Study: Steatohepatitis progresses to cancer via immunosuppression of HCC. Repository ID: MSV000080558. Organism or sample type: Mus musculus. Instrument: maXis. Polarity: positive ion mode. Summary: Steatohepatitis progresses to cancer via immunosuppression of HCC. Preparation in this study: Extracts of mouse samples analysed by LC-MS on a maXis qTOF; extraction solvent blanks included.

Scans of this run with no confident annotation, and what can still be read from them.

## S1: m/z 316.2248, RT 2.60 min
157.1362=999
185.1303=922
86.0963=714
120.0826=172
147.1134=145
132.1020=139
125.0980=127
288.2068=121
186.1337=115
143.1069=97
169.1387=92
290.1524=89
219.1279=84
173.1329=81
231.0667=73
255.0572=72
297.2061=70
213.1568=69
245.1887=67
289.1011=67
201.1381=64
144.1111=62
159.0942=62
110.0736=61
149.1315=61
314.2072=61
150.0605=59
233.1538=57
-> Likely formula C15H29N3O4 ([M+H]+, ion C15H30N3O4+). A better scan would help confirm this.
Structure candidates for C15H29N3O4 [M+H]+, most likely first: Leu-Ala-Leu, CC(C)CC(N)C(=O)NC(C)C(=O)NC(CC(C)C)C(=O)O (11%); Ala-Ile-Ile, CCC(C)C(NC(=O)C(NC(=O)C(C)N)C(C)CC)C(=O)O (5%); Ala-Leu-Leu, CC(C)CC(NC(=O)C(CC(C)C)NC(=O)C(C)N)C(=O)O (4%); Ala-Ile-Leu, CCC(C)C(NC(=O)C(C)N)C(=O)NC(CC(C)C)C(=O)O (3%); Ala-Leu-Ile, CCC(C)C(NC(=O)C(CC(C)C)NC(=O)C(C)N)C(=O)O (3%); not listed (74%)
Peak assignments: 86.0963 = C5H12N+; 132.1020 = C6H14NO2+; 143.1069 = C8H15O2+; 147.1134 = C6H15N2O2+; 149.1315 = C11H17+; 173.1329 = C13H17+; 201.1381 = C13H17N2+

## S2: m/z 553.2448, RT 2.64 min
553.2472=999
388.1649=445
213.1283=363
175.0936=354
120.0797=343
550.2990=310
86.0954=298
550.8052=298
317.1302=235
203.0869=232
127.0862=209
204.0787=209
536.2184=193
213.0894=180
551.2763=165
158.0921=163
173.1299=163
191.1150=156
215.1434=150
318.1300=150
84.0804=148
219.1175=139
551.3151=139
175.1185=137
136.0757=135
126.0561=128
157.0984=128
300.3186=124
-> Precursor loses NH3 to 536.2184. Low-mass fragments fit 126.0561 C6H8NO2+, 86.0954 C5H12N+, 84.0804 C5H10N+. Tentative formulas, best first: C32H33N4O5+ (score 0.14, explains 84%). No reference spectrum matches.

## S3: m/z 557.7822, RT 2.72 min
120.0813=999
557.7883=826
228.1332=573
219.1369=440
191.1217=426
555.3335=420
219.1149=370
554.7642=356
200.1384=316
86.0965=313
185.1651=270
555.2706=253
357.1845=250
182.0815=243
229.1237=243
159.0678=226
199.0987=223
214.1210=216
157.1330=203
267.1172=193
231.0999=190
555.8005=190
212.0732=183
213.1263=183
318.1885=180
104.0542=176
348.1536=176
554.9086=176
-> Low-mass fragments fit 120.0813 C8H10N+, 86.0965 C5H12N+. No confident formula. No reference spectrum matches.
